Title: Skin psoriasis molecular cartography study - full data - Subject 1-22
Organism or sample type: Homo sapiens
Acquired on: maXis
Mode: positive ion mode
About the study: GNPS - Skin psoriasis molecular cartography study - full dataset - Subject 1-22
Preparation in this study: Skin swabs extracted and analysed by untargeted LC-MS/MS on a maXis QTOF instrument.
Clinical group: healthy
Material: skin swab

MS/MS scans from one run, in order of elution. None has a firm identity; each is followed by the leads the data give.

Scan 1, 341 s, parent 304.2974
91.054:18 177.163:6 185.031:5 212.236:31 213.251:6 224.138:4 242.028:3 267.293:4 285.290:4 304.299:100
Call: Tentatively Benzododecinium, CCCCCCCCCCCC[N+](C)(C)Cc1ccccc1 or a related isomer (C21H38N, [M]+). Confidence 0.65.
Ranked candidates for C21H38N [M]+: Benzododecinium, CCCCCCCCCCCC[N+](C)(C)Cc1ccccc1: 0.43 | something else: 0.57
Peaks: 91.054: C7H7+ | 177.163: C13H21+ | 212.236: C14H30N+ | 304.299: C21H38N+ (precursor)

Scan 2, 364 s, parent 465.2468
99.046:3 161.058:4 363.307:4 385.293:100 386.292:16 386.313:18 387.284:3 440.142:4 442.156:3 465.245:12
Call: Tentatively CCCCCCCCCCCCOCCOCCOCCOCCOS(=O)(=O)O or a related isomer (C20H42O8S, [M+Na]+). This scan alone may not settle the call. Confidence 0.58.
Ranked candidates for C20H42O8S [M+Na]+: CCCCCCCCCCCCOCCOCCOCCOCCOS(=O)(=O)O: 0.58 | something else: 0.42
Peaks: 161.058: C10H9O2+ | 385.293: C20H42NaO5+ | 465.245: C20H42NaO8S+ (precursor)

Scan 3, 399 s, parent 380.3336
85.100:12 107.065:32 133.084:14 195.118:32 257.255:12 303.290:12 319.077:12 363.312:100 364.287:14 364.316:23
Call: Ion formula probably C20H46NO5+. This scan alone may not settle the call.

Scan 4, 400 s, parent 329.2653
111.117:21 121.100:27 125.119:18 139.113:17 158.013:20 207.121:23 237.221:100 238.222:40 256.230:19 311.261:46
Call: Fragments with one fitting formula: 139.113 C9H15O+, 111.117 C8H15+. No confident formula. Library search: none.

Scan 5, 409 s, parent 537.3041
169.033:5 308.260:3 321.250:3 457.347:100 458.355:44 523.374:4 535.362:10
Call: Tentatively CCCCCCCCCCCCCCOCCOCCOCCOCCOCCOS(=O)(=O)O or a related isomer (C24H50O9S, [M+Na]+). Likely class: Organic sulfuric acids and derivatives. Another ion of the same compound would help confirm this. Confidence 0.52.
Peaks: 169.033: C4H9O7+ | 457.347: C24H50NaO6+

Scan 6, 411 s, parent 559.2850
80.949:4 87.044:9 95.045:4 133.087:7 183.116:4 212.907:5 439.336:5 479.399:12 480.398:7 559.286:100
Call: Fragments with one fitting formula: 87.044 C4H7O2+. No confident formula. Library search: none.

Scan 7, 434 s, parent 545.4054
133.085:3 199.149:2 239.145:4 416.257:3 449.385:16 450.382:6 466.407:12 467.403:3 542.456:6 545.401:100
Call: Ion formula probably C28H58NaO8+. Another ion of the same compound would help confirm this.

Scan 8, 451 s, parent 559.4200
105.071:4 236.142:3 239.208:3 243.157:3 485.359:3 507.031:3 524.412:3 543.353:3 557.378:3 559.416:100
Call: Ion formula probably C29H60NaO8+. Another ion of the same compound would help confirm this.

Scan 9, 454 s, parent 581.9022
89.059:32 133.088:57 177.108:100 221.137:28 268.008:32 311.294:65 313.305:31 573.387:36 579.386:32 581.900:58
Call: Fragments with one fitting formula: 89.059 C4H9O2+. No confident formula. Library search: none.

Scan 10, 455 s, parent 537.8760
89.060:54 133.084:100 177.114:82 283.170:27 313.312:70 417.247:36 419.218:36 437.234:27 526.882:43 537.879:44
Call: Fragments with one fitting formula: 89.060 C4H9O2+. No confident formula. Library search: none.

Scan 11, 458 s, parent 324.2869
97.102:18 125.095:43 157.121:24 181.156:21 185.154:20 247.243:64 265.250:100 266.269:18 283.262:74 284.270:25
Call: Ion formula probably C20H38NO2+. This scan alone may not settle the call.

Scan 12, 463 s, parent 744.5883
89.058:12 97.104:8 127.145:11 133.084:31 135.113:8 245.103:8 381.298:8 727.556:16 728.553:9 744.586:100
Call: Ion formula probably C38H82NO12+. This scan alone may not settle the call.

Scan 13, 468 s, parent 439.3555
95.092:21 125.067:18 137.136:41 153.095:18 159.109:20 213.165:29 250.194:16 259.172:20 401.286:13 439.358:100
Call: The ion is C30H47O2+. This scan alone may not settle the call. Some main peaks are unassigned, so the spectrum may be mixed.
